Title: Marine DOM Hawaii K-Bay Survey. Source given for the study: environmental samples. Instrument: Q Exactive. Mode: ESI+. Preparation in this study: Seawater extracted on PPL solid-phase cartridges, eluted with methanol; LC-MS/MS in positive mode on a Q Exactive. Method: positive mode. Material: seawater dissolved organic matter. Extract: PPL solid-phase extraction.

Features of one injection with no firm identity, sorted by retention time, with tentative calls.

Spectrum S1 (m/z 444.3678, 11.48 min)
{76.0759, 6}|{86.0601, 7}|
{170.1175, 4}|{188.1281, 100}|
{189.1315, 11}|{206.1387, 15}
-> By mass alone: 86.0601 C4H8NO+, 76.0759 C3H10NO+.

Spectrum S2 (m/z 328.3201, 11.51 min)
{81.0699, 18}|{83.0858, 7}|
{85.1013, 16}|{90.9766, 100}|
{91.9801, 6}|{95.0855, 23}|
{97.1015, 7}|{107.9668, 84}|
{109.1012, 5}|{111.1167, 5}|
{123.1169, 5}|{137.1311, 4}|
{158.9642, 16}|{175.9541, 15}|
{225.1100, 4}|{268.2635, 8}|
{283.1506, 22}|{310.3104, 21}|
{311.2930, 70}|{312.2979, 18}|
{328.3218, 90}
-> By mass alone: 111.1167 C8H15+, 97.1015 C7H13+, 95.0855 C7H11+, 85.1013 C6H13+, 83.0858 C6H11+, 81.0699 C6H9+.

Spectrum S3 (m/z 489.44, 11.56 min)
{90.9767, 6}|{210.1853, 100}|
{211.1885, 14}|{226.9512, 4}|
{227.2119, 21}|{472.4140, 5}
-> No confident match or formula.

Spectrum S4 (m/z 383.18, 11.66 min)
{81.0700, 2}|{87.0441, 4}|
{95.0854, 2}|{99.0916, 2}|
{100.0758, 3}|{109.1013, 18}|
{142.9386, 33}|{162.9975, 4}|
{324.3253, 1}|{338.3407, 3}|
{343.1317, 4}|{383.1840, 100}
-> By mass alone: 109.1013 C8H13+, 99.0916 C5H11N2+, 95.0854 C7H11+, 87.0441 C4H7O2+, 81.0700 C6H9+.

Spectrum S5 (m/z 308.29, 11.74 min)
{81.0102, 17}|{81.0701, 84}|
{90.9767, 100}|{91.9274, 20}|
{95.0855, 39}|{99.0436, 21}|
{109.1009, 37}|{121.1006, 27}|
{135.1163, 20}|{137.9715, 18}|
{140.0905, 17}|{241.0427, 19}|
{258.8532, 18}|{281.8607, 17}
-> By mass alone: 95.0855 C7H11+, 81.0701 C6H9+.

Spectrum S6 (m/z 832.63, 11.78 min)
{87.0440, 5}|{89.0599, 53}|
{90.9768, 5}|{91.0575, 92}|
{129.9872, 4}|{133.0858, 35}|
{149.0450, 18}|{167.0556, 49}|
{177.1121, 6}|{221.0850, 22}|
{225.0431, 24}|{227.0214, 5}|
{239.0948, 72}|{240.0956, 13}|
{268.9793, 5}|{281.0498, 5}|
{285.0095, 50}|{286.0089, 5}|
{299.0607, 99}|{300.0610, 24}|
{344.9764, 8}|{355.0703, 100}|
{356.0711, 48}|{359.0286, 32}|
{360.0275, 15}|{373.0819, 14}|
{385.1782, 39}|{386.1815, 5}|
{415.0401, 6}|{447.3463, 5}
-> Reads as siloxane background ion.

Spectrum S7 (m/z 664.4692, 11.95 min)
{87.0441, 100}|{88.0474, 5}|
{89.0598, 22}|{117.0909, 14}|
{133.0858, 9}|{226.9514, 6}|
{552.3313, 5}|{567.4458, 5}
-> By mass alone: 89.0598 C4H9O2+, 87.0441 C4H7O2+. Often a marker: 89.0598 (polyethylene glycol unit); isomers are possible.

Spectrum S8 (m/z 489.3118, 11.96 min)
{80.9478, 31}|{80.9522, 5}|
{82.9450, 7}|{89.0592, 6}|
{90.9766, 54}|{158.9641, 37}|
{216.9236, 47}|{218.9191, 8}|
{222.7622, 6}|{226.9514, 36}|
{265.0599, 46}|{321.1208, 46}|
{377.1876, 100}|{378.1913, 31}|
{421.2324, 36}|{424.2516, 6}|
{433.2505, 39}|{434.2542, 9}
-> By mass alone: 89.0592 C4H9O2+.
